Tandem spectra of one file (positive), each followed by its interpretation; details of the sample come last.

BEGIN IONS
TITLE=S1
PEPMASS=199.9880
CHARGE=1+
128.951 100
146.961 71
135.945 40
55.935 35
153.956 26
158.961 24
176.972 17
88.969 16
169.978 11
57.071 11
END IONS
Likely inorganic or metal-containing ion. (p = 0.80). Retention time: 7.9 min.

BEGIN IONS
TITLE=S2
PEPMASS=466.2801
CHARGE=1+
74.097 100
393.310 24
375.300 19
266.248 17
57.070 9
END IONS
Small ions: 74.097 C4H12N+, 57.070 C4H9+. Retention time: 7.9 min.

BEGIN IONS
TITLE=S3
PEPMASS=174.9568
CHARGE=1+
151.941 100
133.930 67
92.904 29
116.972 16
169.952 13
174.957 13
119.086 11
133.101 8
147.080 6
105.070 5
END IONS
Likely inorganic or metal-containing ion. (p = 0.80). Retention time: 7.9 min.

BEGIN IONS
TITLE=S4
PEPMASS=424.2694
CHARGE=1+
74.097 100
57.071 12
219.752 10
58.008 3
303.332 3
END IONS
Tentative formulas, best first: C23H38NO6+, score 0.39. Small ions: 74.097 C4H12N+. Retention time: 7.9 min.

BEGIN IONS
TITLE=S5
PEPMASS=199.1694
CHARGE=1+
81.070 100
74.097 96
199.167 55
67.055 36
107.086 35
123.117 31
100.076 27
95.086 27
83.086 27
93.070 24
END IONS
Small ions: 123.117 C9H15+, 95.086 C7H11+, 83.086 C6H11+, 81.070 C6H9+, 67.055 C5H7+. Retention time: 7.9 min.

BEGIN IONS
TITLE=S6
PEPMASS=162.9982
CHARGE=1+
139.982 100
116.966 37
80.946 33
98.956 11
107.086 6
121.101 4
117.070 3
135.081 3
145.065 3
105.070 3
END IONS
Likely inorganic or metal-containing ion. This scan alone may not settle the call. (p = 0.78). Retention time: 7.9 min.

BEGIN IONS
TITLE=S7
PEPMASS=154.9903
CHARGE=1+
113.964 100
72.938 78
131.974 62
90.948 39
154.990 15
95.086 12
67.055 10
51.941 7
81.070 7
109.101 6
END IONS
Likely inorganic or metal-containing ion. (p = 0.80). Retention time: 8.0 min.

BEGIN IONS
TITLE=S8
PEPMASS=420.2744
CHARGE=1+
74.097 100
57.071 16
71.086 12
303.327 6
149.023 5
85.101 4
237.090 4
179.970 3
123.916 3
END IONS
Tentative formulas, best first: C24H38NO5+, score 0.89. If C24H38NO5+: main product ions: 149.023 C8H5O3+, 85.101 C6H13+, 74.097 C4H12N+, 71.086 C5H11+, 57.071 C4H9+. Retention time: 8.0 min.

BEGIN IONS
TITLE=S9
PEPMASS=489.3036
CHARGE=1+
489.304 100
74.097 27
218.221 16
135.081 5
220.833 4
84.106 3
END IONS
Ion formula C23H46NaO9+; adduct and structure open. This ion alone may not settle the call. Retention time: 8.0 min.

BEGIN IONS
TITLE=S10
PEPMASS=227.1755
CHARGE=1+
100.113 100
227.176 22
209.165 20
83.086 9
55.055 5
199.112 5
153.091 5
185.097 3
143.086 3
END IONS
[M+H]+ of C12H22N2O2; best candidate, uncertain: 1,8-diazacyclotetradecane-2,7-dione, O=C1CCCCC(=O)NCCCCCCN1. (p = 0.61). Retention time: 8.0 min.
Annotated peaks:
- 55.055 C4H7+ loss of C8H16N2O2
- 83.086 C6H11+ loss of C6H12N2O2
- 100.113 C6H14N+ loss of C6H9NO2
- 153.091 C9H13O2+ loss of C3H10N2
- 209.165 C12H21N2O+ loss of H2O
- 227.176 C12H23N2O2+ (precursor)
Structure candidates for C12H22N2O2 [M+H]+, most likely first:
- 1,8-diazacyclotetradecane-2,7-dione, O=C1CCCCC(=O)NCCCCCCN1, p=61%
- not listed, p=39%

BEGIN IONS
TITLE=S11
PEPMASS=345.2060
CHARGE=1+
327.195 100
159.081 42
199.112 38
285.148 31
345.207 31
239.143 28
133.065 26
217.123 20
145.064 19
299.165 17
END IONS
C21H29O4+; most likely C21H28O4 as [M+H]+. No structure assigned. (p = 0.72). Retention time: 8.0 min.
Annotated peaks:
- 133.065 C9H9O+
- 145.064 C10H9O+
- 159.081 C11H11O+ loss of C10H18O3
- 199.112 C14H15O+ loss of C7H14O3
- 217.123 C14H17O2+ loss of C7H12O2
- 239.143 C17H19O+ loss of C4H10O3
- 299.165 C19H23O3+ loss of C2H6O
- 345.207 C21H29O4+ (precursor)
Structure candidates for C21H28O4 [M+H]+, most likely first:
- Methyl 15-hydroxy-7-oxodehydroabietate, COC(=O)C1(C)CCCC2(C)c3ccc(C(C)(C)O)cc3C(=O)CC12, p=8%
- CC(C)c1cc2c(cc1C(=O)O)C1(C)CCCC(C)(C(=O)O)C1CC2, p=7%
- CC12CCC3c4ccc(O)cc4CCC3C1C(CCC(=O)O)CC2O, p=4%
- CCC(C)(O)c1ccc2c(c1)C(=O)CC1C(C)(C(=O)O)CCCC21C (in silico), p=3%
- not listed, p=78%

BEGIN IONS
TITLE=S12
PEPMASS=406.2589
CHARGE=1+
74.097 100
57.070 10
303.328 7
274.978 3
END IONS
Ion formula probably C23H36NO5+. (p = 0.57). Retention time: 8.0 min.
Annotated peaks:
- 57.070 C4H9+
- 74.097 C4H12N+

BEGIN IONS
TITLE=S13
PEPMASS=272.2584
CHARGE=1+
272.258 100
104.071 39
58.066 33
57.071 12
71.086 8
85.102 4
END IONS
[M+H]+ of C16H33NO2; probably 2-(Dodecyldimethylammonio)acetate, CCCCCCCCCCCC[N+](C)(C)CC(=O)[O-] or a near isomer. Class: Carboxylic acids and derivatives. (p = 0.82). Retention time: 8.0 min.
Annotated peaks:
- 57.071 C4H9+
- 58.066 C3H8N+
- 71.086 C5H11+
- 85.102 C6H13+ loss of C10H21NO2
- 104.071 C4H10NO2+ loss of C12H24
- 272.258 C16H34NO2+ (precursor)
Structure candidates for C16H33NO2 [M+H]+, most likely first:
- 2-(Dodecyldimethylammonio)acetate, CCCCCCCCCCCC[N+](C)(C)CC(=O)[O-], p=82%
- not listed, p=18%

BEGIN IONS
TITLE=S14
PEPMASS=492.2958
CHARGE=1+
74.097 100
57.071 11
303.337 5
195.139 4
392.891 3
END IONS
Tentative formulas, best first: C27H42NO7+, score 0.66. If C27H42NO7+: fragment formulas: 74.097 C4H12N+, 57.071 C4H9+. Retention time: 8.1 min.

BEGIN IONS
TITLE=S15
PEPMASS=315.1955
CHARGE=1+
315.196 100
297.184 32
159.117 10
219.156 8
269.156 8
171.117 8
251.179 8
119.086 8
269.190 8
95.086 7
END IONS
Ion formula C20H27O3+; adduct and structure open. (p = 0.99). Retention time: 8.1 min.
Annotated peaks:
- 95.086 C7H11+
- 119.086 C9H11+ loss of C11H16O3
- 159.117 C12H15+ loss of C8H12O3
- 171.117 C13H15+ loss of C7H12O3
- 315.196 C20H27O3+ (precursor)

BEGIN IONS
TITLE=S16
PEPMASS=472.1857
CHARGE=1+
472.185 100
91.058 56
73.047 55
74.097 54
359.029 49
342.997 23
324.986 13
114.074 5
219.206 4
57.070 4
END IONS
Likely metal adduct ion. (p = 0.95). Retention time: 8.1 min.

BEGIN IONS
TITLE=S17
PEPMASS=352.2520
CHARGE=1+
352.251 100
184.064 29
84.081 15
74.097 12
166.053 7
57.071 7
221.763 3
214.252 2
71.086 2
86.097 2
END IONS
Ion formula C17H38NO4S+; adduct and structure open. (p = 0.99). Retention time: 8.1 min.
Annotated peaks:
- 57.071 C4H9+
- 71.086 C5H11+
- 74.097 C4H12N+
- 84.081 C5H10N+
- 86.097 C5H12N+
- 166.053 C5H12NO3S+ loss of C12H26O
- 184.064 C5H14NO4S+ loss of C12H24
- 352.251 C17H38NO4S+ (precursor)
Structure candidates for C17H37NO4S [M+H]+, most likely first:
- dodecyl-(2-hydroxy-3-sulfopropyl)-dimethylazanium, CCCCCCCCCCCC[N+](C)(C)CC(O)CS(=O)(=O)[O-], p=30%
- not listed, p=70%

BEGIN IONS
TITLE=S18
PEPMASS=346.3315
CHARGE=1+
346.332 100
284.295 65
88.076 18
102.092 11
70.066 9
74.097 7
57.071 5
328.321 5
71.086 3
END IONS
Tentatively 2-[2-(2-hydroxyethoxy)ethyl-tetradecylamino]ethanol, CCCCCCCCCCCCCCN(CCO)CCOCCO or a related isomer (C20H43NO3, [M+H]+). (p = 0.53). Retention time: 8.1 min.
Annotated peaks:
- 57.071 C4H9+
- 70.066 C4H8N+
- 71.086 C5H11+
- 74.097 C4H12N+
- 88.076 C4H10NO+
- 102.092 C5H12NO+
- 284.295 C18H38NO+ loss of C2H6O2
- 346.332 C20H44NO3+ (precursor)
Structure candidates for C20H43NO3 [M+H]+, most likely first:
- 2-[2-(2-hydroxyethoxy)ethyl-tetradecylamino]ethanol, CCCCCCCCCCCCCCN(CCO)CCOCCO, p=53%
- not listed, p=47%

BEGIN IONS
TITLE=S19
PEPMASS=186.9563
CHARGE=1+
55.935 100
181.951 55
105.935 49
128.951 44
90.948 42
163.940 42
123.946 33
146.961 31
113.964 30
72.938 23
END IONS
Likely inorganic or metal-containing ion. (p = 0.80). Retention time: 8.2 min.

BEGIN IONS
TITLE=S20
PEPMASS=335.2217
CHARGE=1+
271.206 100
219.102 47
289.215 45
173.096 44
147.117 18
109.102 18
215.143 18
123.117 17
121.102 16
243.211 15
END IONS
C20H31O4+; most likely C20H30O4 as [M+H]+. No structure assigned. (p = 0.86). Retention time: 8.2 min.
Annotated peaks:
- 109.102 C8H13+
- 121.102 C9H13+
- 123.117 C9H15+
- 147.117 C11H15+ loss of C9H16O4
- 173.096 C12H13O+ loss of C8H18O3
- 215.143 C15H19O+ loss of C5H12O3
- 219.102 C13H15O3+ loss of C7H16O
- 243.211 C18H27+ loss of C2H4O4

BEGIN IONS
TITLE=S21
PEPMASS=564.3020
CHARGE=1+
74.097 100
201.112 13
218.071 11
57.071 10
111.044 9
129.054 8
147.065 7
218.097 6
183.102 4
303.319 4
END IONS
Ion formula probably C26H46NO12+. (p = 0.50). Retention time: 8.3 min.
Annotated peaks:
- 57.071 C4H9+
- 111.044 C6H7O2+
- 129.054 C6H9O3+
- 147.065 C6H11O4+
- 183.102 C10H15O3+
- 201.112 C10H17O4+
- 218.097 C16H12N+

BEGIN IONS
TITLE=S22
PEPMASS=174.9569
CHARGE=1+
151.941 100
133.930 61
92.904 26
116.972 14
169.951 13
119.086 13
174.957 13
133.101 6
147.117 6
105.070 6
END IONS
Likely inorganic or metal-containing ion. (p = 0.80). Retention time: 8.3 min.

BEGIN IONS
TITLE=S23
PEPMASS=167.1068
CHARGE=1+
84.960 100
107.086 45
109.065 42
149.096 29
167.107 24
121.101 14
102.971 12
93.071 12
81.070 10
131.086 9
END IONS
Ion formula C10H15O2+; adduct and structure open. (p = 1.00). Retention time: 8.3 min.
Annotated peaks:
- 81.070 C6H9+ loss of C4H6O2
- 93.071 C7H9+ loss of C3H6O2
- 107.086 C8H11+ loss of C2H4O2
- 109.065 C7H9O+ loss of C3H6O
- 121.101 C9H13+ loss of CH2O2
- 131.086 C10H11+ loss of 2 H2O
- 149.096 C10H13O+ loss of H2O
- 167.107 C10H15O2+ (precursor)

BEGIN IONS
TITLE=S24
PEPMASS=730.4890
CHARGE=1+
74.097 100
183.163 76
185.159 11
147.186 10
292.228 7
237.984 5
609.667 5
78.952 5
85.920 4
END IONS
Tentative formulas, best first: C42H68NO9+, score 0.50. If right, neutral C42H67NO9, [M+H]+. If C42H68NO9+: peaks explained: 292.228 C18H30NO2+, 74.097 C4H12N+. Retention time: 8.3 min.

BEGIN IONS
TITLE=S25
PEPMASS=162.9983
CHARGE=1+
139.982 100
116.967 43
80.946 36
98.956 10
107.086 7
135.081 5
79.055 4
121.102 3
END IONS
Likely inorganic or metal-containing ion. (p = 0.80). Retention time: 8.3 min.

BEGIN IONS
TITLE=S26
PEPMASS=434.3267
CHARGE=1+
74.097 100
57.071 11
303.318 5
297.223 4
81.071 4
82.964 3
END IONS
Tentative formulas, best first: C26H44NO4+, score 0.69. If right, neutral C26H43NO4, [M+H]+. If C26H44NO4+: main product ions: 74.097 C4H12N+, 57.071 C4H9+. Retention time: 8.3 min.

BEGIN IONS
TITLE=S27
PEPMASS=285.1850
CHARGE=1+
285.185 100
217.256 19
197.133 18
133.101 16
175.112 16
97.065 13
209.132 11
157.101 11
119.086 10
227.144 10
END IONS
Ion formula C19H25O2+; adduct and structure open. (p = 1.00). Retention time: 8.4 min.
Annotated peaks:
- 97.065 C6H9O+ loss of C13H16O
- 119.086 C9H11+ loss of C10H14O2
- 133.101 C10H13+ loss of C9H12O2
- 157.101 C12H13+ loss of C7H12O2
- 175.112 C12H15O+ loss of C7H10O
- 197.133 C15H17+ loss of C4H8O2
- 209.132 C16H17+ loss of C3H8O2
- 227.144 C16H19O+ loss of C3H6O
- 285.185 C19H25O2+ (precursor)
Structure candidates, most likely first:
- Androsta-4,6-diene-3,17-dione, CC12CCC3C(C=CC4=CC(=O)CCC43C)C1CCC2=O as [M+H]+, p=25%
- 6beta-hydroxyandrost-4-ene-3,17-dione, CC12CCC3C(CC(O)C4=CC(=O)CCC43C)C1CCC2=O as [M+H-H2O]+, p=4%
- CC12CCC3C4(C)CCC(=O)C=C4CCC3(O)C1CCC2=O as [M+H-H2O]+, p=3%
- not listed, p=68%

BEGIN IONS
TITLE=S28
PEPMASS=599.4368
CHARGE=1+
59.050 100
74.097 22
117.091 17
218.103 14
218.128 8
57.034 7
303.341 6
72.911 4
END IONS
[M+H]+ of C30H62O11; probably PPG (10), CC(O)COC(C)COC(C)COC(C)COC(C)COC(C)COC(C)COC(C)COC(C)COC(C)CO or a near isomer. Class: Organooxygen compounds. (p = 0.84). Retention time: 8.4 min.
Annotated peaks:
- 57.034 C3H5O+
- 59.050 C3H7O+
- 117.091 C6H13O2+
Structure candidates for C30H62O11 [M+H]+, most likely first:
- PPG (10), CC(O)COC(C)COC(C)COC(C)COC(C)COC(C)COC(C)COC(C)COC(C)COC(C)CO, p=45%
- CC(O)COC(C)COC(C)COC(C)COC(C)COCC(C)OCC(C)OCC(C)OCC(C)OCC(C)O, p=11%
- not listed, p=44%

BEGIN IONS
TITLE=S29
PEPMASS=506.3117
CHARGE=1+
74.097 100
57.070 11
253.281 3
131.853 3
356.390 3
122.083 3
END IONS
Tentative formulas, best first: C28H44NO7+, score 0.63. If C28H44NO7+: fragments: 74.097 C4H12N+, 57.070 C4H9+. Retention time: 8.4 min.

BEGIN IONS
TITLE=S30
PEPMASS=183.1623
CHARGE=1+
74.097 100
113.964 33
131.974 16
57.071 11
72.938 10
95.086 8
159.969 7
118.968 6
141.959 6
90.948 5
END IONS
Small ions: 74.097 C4H12N+. Retention time: 8.4 min.

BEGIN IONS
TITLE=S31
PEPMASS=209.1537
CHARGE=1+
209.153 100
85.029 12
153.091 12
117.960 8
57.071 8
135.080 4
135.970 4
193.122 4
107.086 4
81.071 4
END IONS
C13H21O2+; most likely C13H20O2 as [M+H]+. No structure assigned. (p = 0.84). Retention time: 8.5 min.
Annotated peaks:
- 57.071 C4H9+ loss of C9H12O2
- 81.071 C6H9+ loss of C7H12O2
- 85.029 C4H5O2+ loss of C9H16
- 107.086 C8H11+ loss of C5H10O2
- 135.080 C9H11O+ loss of C4H10O
- 153.091 C9H13O2+ loss of C4H8
- 209.153 C13H21O2+ (precursor)

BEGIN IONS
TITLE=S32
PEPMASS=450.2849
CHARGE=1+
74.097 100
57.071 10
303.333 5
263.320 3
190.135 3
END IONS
Ion formula probably C25H40NO6+. This scan alone may not settle the call. (p = 0.74). Retention time: 8.5 min.
Annotated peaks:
- 57.071 C4H9+

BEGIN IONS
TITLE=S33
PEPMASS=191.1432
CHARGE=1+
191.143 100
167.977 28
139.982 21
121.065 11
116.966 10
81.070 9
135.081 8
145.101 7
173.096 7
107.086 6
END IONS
Ion formula C13H19O+; adduct and structure open. Retention time: 8.5 min.

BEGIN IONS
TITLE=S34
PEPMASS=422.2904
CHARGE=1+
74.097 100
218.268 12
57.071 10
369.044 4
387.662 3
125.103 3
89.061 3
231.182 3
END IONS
Ion formula probably C24H40NO5+. (p = 0.79). Retention time: 8.5 min.
Annotated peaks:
- 57.071 C4H9+
- 74.097 C4H12N+

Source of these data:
Source given for the study: environmental samples
Acquired on: Q Exactive HF
Preparation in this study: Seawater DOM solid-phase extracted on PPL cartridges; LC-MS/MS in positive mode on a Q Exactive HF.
Run details: method: LC-MS/MS positive mode, Q Exactive HF; setting: incubation experiment E1; material: seawater dissolved organic matter; extract: PPL solid-phase extraction
Study: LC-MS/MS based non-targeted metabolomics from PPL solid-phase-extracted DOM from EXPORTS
